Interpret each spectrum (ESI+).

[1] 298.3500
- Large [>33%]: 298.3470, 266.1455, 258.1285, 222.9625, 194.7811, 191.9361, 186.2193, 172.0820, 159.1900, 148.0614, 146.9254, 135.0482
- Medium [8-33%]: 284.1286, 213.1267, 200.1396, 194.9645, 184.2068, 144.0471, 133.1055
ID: Ion formula probably C20H44N+. A better scan would help confirm this. Much of the strong signal is not assigned to this ion. tR 342 s.

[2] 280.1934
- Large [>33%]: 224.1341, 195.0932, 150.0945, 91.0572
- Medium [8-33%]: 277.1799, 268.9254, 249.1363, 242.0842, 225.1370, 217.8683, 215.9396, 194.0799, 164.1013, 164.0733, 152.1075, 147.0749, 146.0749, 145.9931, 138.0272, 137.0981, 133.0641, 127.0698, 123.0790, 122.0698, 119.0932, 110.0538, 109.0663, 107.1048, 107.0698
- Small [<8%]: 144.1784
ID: Ion formula probably C16H26NO3+. A better scan would help confirm this. Much of the strong signal is not assigned to this ion. tR 347 s.

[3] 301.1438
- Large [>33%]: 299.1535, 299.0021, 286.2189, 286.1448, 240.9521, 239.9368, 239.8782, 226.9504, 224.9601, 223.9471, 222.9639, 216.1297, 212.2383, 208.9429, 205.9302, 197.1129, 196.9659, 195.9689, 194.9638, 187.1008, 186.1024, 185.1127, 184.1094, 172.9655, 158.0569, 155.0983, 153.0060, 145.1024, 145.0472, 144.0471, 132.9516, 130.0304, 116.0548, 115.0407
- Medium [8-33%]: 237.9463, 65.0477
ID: Ion formula probably C16H22NaO4+. Another ion of the same compound would help confirm this. Much of the strong signal is not assigned to this ion. tR 365 s.

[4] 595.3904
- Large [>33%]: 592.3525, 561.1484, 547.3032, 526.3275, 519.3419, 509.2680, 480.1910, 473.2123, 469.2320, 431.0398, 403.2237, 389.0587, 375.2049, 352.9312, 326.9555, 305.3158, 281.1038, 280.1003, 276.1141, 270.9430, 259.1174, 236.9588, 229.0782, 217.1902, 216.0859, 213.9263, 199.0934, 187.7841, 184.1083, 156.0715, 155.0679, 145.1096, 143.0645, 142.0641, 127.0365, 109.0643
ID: Ion formula probably C33H55O9+. A better scan would help confirm this. tR 369 s.

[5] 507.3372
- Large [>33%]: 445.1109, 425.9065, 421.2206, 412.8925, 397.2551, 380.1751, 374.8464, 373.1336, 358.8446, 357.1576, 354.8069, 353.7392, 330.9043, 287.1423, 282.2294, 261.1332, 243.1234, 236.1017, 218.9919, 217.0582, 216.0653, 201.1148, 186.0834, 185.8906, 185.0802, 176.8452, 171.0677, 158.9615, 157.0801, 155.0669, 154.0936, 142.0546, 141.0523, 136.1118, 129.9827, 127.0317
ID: Ion formula probably C29H47O7+. A better scan would help confirm this. tR 373 s.

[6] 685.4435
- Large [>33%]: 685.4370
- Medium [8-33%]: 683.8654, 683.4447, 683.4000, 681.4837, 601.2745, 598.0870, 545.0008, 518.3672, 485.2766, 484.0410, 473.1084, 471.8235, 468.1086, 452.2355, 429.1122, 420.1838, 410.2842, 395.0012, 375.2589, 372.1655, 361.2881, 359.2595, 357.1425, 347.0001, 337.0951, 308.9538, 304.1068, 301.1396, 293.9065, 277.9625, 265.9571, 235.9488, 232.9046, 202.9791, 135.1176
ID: Ion formula probably C42H63NaO4P+. Another ion of the same compound would help confirm this. tR 377 s.

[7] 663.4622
- Large [>33%]: 551.3282 [C34H48O4P+], 496.2719, 495.2652 [C30H40O4P+], 439.2021 [C26H32O4P+]
- Medium [8-33%]: 620.4140, 608.4033, 607.3875 [C38H56O4P+ (C4H8 lost)], 553.3323, 490.8875, 489.2617, 462.3394, 445.1784, 442.7587, 441.2064, 440.2068, 433.7923, 426.8192, 409.2410, 409.2048, 384.1751, 384.1431, 383.1444, 380.9514, 378.8145, 364.0059, 357.1428, 327.0738 [C18H16O4P+], 311.1197, 307.1050 [C16H20O4P+], 277.1802, 260.0089, 251.0475, 244.8794, 228.8344, 148.1171, 147.1185
ID: Tentatively Tris(2,4-di-tert-butylphenyl)phosphate, CC(C)(C)c1ccc(OP(=O)(Oc2ccc(C(C)(C)C)cc2C(C)(C)C)Oc2ccc(C(C)(C)C)cc2C(C)(C)C)c(C(C)(C)C)c1 (C42H63O4P, [M+H]+). A better scan would help confirm this. (p = 0.69). tR 412 s.
Structure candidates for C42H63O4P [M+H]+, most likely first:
- Tris(2,4-di-tert-butylphenyl)phosphate, CC(C)(C)c1ccc(OP(=O)(Oc2ccc(C(C)(C)C)cc2C(C)(C)C)Oc2ccc(C(C)(C)C)cc2C(C)(C)C)c(C(C)(C)C)c1 69%
- tris(3,5-ditert-butylphenyl) phosphate, CC(C)(C)c1cc(OP(=O)(Oc2cc(C(C)(C)C)cc(C(C)(C)C)c2)Oc2cc(C(C)(C)C)cc(C(C)(C)C)c2)cc(C(C)(C)C)c1 3%
- not listed 28%

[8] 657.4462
- Large [>33%]: 323.1824 [C18H27O5+], 267.1240 [C14H19O5+], 163.1111 [C11H15O+]
- Medium [8-33%]: 528.3034, 527.2924, 472.2415, 471.2391 [C27H35O7+], 415.1756 [C23H27O7+], 324.1876, 268.1267, 259.1700 [C17H23O2+], 219.1749 [C15H23O+], 205.1209 [C13H17O2+], 164.1161, 162.1239, 161.0835, 159.0830, 149.0599 [C9H9O2+], 107.0466, 101.0607 [C5H9O2+]
- Small [<8%]: 516.3577, 435.1489, 432.8519, 414.9297, 325.1964, 249.1111 [C14H17O4+], 246.7579, 243.9056, 215.1304, 203.1126, 177.1393, 155.0514, 123.0946, 103.0533 [C8H7+], 94.1194, 74.0697
ID: Tentatively CC(C)(C)c1cc(CCC(=O)OCC(CO)(CO)COC(=O)CCc2cc(C(C)(C)C)c(O)c(C(C)(C)C)c2)cc(C(C)(C)C)c1O (C39H60O8, [M+H]+). Likely class: Benzene and substituted derivatives. (p = 0.60). tR 418 s.
Structure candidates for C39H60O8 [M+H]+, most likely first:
- CC(C)(C)c1cc(CCC(=O)OCC(CO)(CO)COC(=O)CCc2cc(C(C)(C)C)c(O)c(C(C)(C)C)c2)cc(C(C)(C)C)c1O 60%
- CC(C)(C)c1cc(CCC(=O)OCC(C)(COC(=O)CCc2cc(C(C)(C)C)c(O)c(C(C)(C)C)c2)C(O)O)cc(C(C)(C)C)c1O 7%
- not listed 33%

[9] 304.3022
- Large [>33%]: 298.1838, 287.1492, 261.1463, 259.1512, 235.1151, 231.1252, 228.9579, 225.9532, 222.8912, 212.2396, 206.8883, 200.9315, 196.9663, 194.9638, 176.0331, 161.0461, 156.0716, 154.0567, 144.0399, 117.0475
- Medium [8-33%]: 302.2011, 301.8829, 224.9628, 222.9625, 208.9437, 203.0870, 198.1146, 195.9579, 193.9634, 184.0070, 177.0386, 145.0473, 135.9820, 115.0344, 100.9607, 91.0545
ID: Ion formula probably C21H38N+. A better scan would help confirm this. Much of the strong signal is not assigned to this ion. tR 421 s.

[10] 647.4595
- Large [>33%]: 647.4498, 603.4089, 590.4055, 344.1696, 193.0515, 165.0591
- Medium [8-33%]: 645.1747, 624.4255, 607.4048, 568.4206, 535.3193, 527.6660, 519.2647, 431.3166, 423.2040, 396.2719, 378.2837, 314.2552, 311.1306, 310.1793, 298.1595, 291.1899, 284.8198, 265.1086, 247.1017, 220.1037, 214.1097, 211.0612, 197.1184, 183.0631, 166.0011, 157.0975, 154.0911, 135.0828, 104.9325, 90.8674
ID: The ion is C42H64O3P+. A better scan would help confirm this. Much of the strong signal is not assigned to this ion. tR 462 s.

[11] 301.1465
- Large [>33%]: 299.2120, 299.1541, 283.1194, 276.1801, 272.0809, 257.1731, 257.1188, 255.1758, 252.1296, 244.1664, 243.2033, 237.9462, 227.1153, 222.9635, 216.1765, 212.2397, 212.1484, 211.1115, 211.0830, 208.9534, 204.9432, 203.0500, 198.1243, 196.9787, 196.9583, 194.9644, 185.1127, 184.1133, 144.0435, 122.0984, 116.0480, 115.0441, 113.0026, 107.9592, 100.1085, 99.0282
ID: Ion formula probably C18H21O4+. May be an in-source fragment. Much of the strong signal is not assigned to this ion. tR 477 s.

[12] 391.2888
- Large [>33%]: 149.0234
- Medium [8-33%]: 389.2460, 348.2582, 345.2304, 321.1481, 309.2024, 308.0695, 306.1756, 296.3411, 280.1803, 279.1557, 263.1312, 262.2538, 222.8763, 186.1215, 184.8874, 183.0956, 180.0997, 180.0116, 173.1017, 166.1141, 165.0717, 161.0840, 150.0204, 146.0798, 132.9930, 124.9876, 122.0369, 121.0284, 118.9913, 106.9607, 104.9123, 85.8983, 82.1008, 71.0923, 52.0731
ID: Ion formula probably C24H39O4+. A better scan would help confirm this. Much of the strong signal is not assigned to this ion. tR 481 s.

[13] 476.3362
- Large [>33%]: 348.1807, 347.1775 [C20H28O3P+], 291.1138 [C16H20O3P+], 235.0531
- Medium [8-33%]: 403.2359 [C24H36O3P+ (C4H11N lost)], 292.1172, 236.0547, 147.1185, 141.0081
- Small [<8%]: 404.2429, 349.1813, 237.0562, 159.0232
ID: C28H47NO3P+; most likely C28H43O3P as [M+NH4]+. No structure assigned. Likely class: Benzene and substituted derivatives. (p = 0.85). tR 483 s.
Structure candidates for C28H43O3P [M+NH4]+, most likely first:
- bis(2,4-ditert-butylphenyl) hydrogen phosphite, CC(C)(C)c1ccc(OP(O)Oc2ccc(C(C)(C)C)cc2C(C)(C)C)c(C(C)(C)C)c1 41%
- not listed 59%

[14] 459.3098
- Large [>33%]: 347.1763 [C20H28O3P+], 291.1149 [C16H20O3P+], 235.0524
- Medium [8-33%]: 348.1807, 237.0578, 236.0583, 159.0230, 147.1184, 141.0113
- Small [<8%]: 457.3526, 457.3072, 443.3029, 328.1152, 292.1156, 275.7503, 275.3142, 251.1730, 246.1015, 234.9989, 229.8107, 219.0596, 218.8770, 217.0382, 216.9966, 215.1389, 173.9641, 156.1187, 148.1049, 129.0699 [C10H9+], 123.8708, 109.0996 [C8H13+], 105.0707 [C8H9+], 104.0699, 92.1028
ID: Ion formula probably C28H44O3P+. Likely class: Benzene and substituted derivatives. (p = 0.66). tR 484 s.
Structure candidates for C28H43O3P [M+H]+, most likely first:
- bis(2,4-ditert-butylphenyl) hydrogen phosphite, CC(C)(C)c1ccc(OP(O)Oc2ccc(C(C)(C)C)cc2C(C)(C)C)c(C(C)(C)C)c1 30%
- bis(2,6-ditert-butylphenyl) hydrogen phosphite, CC(C)(C)c1cccc(C(C)(C)C)c1OP(O)Oc1c(C(C)(C)C)cccc1C(C)(C)C 6%
- bis(3,4-ditert-butylphenyl) hydrogen phosphite, CC(C)(C)c1ccc(OP(O)Oc2ccc(C(C)(C)C)c(C(C)(C)C)c2)cc1C(C)(C)C 4%
- bis(4-tert-butylphenyl) 2-ethylhexyl phosphite, CCCCC(CC)COP(Oc1ccc(C(C)(C)C)cc1)Oc1ccc(C(C)(C)C)cc1 3%
- not listed 57%

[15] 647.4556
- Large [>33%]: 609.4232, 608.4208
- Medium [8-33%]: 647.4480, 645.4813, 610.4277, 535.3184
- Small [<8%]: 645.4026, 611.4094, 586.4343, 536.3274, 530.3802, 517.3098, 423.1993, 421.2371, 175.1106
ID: Ion formula probably C42H64O3P+. A better scan would help confirm this. Much of the strong signal is not assigned to this ion. tR 515 s.

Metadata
Mass spectrometer: maXis
Study design: A library of known pharmacologically active compounds was pooled by plate row and analysed by LC-MS/MS to build reference spectra for a spectral library. Each run holds a pool of compounds from one library stock plate, with no biological comparison.
Dose: 10 µM
Extract: methanol
Run type: standard
Project: NIH Pharmacologically Active Library
